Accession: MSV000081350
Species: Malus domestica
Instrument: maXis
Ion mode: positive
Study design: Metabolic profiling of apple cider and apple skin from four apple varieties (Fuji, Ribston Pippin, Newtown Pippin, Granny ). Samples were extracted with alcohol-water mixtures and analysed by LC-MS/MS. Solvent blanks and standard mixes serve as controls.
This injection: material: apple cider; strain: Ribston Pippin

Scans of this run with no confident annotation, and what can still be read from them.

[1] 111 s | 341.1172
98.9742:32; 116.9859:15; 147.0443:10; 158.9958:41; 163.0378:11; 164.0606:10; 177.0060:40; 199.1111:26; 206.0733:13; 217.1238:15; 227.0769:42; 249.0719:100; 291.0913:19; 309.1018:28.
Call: Likely calcium adduct ion: CaC17H21N2O3+. Estimated probability 0.57.

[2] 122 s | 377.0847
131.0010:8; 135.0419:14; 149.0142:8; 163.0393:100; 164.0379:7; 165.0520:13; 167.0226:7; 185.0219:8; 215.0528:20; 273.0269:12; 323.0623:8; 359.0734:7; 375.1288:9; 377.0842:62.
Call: [M+Na]+ of C16H18O9; best candidate, uncertain: Chlorogenic Acid, O=C(C=Cc1ccc(O)c(O)c1)OC1CC(O)(C(=O)O)CC(O)C1O. Estimated probability 0.67.
Possible structures for C16H18O9 [M+Na]+ (probability): 0.67 Chlorogenic Acid, O=C(C=Cc1ccc(O)c(O)c1)OC1CC(O)(C(=O)O)CC(O)C1O; 0.15 Cryptochlorogenic acid, O=C(C=Cc1ccc(O)c(O)c1)OC1C(O)CC(O)(C(=O)O)CC1O; 0.03 1-Caffeoylquinic acid, O=C(C=Cc1ccc(O)c(O)c1)OC1(C(=O)O)CC(O)C(O)C(O)C1; 0.15 other
Peak formulas, by exact mass: 135.0419 C6H8NaO2+; 163.0393 C9H7O3+; 165.0520 C7H10NaO3+; 185.0219 C9H6NaO3+; 215.0528 C7H12NaO6+; 359.0734 C16H16NaO8+ loss of H2O; 377.0842 C16H18NaO9+ (precursor)

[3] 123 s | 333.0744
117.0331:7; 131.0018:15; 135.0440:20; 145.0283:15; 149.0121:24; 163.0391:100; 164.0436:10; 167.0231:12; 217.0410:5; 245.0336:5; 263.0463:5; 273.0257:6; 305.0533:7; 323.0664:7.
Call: Likely calcium adduct ion: CaC8H22N2O7Cl+. Estimated probability 0.52.

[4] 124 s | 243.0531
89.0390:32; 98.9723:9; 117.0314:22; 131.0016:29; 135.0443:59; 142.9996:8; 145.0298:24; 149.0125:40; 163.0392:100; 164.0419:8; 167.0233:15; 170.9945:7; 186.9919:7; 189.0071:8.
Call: Likely calcium adduct ion: CaC7H13N3O4+. Estimated probability 0.68.

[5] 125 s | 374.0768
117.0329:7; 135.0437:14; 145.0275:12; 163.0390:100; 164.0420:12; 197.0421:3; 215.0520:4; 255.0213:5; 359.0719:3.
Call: Formula: undetermined. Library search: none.

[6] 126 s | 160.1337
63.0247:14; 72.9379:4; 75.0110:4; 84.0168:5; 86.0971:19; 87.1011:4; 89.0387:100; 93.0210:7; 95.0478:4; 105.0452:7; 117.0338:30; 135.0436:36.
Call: Tentative composition C8H18NO2+. Much of the strong signal is not assigned to this ion.

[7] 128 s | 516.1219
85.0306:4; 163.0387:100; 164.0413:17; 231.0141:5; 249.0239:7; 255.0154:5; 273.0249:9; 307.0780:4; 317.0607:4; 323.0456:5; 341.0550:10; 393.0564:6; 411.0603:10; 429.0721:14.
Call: Ranked ion formulas (unconfirmed): C25H21F3N3O4S+ (score 0.43, explains 96%). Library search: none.

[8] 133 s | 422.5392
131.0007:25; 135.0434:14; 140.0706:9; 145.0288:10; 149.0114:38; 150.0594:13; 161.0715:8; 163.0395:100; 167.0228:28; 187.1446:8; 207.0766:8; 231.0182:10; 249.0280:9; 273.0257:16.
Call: Fragments with one fitting formula: 140.0706 C7H10NO2+. Formula: undetermined. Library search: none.

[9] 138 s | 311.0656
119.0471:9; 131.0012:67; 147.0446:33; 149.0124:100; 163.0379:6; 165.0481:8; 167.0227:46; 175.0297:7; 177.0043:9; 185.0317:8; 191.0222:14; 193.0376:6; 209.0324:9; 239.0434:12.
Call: Likely metal adduct ion. Estimated probability 0.52.

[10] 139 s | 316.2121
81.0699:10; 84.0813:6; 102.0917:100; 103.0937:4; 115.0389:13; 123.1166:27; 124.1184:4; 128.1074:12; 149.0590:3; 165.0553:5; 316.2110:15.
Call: C16H30NO5+; most likely C16H29NO5 as [M+H]+. No structure assigned. Estimated probability 0.90.
Possible structures for C16H29NO5 [M+H]+ (probability): 0.11 COC(=O)CCC(=O)OCCN1C(C)(C)CC(O)CC1(C)C; 0.03 CC1(C)CC(OC(=O)CCCC(=O)O)CC(C)(C)N1CCO (in silico); 0.03 COC(=O)CCC(=O)OC1CC(C)(C)N(CCO)C(C)(C)C1 (in silico); 0.83 other
Peak formulas, by exact mass: 81.0699 C6H9+; 84.0813 C5H10N+; 102.0917 C5H12NO+; 115.0389 C5H7O3+; 123.1166 C9H15+; 128.1074 C7H14NO+; 165.0553 C9H9O3+; 316.2110 C16H30NO5+ (precursor)

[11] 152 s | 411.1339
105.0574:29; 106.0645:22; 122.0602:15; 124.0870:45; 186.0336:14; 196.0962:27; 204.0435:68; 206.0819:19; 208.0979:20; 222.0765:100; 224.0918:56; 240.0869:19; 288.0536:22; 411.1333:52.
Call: C17H23N4O6S+; most likely C17H22N4O6S as [M+H]+. No structure assigned. Estimated probability 0.81.
Possible structures for C17H22N4O6S [M+H]+ (probability): 0.11 Cc1cc(C)nc(NS(=O)(=O)c2ccc(NCC(=O)C(O)C(O)CO)cc2)n1 (in silico); 0.89 other
Peak formulas, by exact mass: 105.0574 C7H7N+•; 106.0645 C7H8N+; 122.0602 C7H8NO+; 124.0870 C6H10N3+; 196.0962 C10H14NO3+; 204.0435 C6H10N3O3S+; 206.0819 C11H12NO3+; 208.0979 C11H14NO3+; 222.0765 C11H12NO4+; 224.0918 C11H14NO4+; 240.0869 C11H14NO5+; 288.0536 C11H14NO6S+; 411.1333 C17H23N4O6S+ (precursor)

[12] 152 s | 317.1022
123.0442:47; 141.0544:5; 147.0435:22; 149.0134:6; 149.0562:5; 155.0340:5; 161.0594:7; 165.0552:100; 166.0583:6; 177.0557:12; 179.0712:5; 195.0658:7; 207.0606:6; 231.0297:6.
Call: C17H17O6+; most likely C17H16O6 as [M+H]+. No structure assigned. Estimated probability 0.85.
Peak formulas, by exact mass: 123.0442 C7H7O2+; 141.0544 C7H9O3+; 147.0435 C9H7O2+; 155.0340 C7H7O4+; 161.0594 C10H9O2+; 165.0552 C9H9O3+; 177.0557 C10H9O3+; 179.0712 C10H11O3+; 195.0658 C10H11O4+; 231.0297 C12H7O5+ loss of C5H10O

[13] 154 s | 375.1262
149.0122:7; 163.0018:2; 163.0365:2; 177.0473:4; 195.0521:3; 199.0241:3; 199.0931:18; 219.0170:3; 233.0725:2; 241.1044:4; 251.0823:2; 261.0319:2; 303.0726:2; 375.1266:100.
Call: The ion is C14H24NaO10+. This scan alone may not settle the call.

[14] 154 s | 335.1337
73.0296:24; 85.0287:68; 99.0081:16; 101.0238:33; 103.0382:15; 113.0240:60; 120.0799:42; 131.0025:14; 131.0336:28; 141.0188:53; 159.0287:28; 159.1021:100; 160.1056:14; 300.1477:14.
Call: Mass differences fit C6H8O6 to 159.1021. Fragments with one fitting formula: 159.1021 C8H15O3+, 141.0188 C6H5O4+, 113.0240 C5H5O3+, 101.0238 C4H5O3+, 99.0081 C4H3O3+, 85.0287 C4H5O2+. Formula: undetermined. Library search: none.

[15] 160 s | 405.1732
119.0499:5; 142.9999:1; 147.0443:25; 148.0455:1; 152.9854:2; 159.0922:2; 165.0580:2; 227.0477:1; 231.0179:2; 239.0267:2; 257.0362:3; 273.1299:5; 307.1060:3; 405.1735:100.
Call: Mass differences fit C5H8O4 to 273.1299. Fragments with one fitting formula: 159.0922 C10H11N2+. Formula: undetermined. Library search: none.
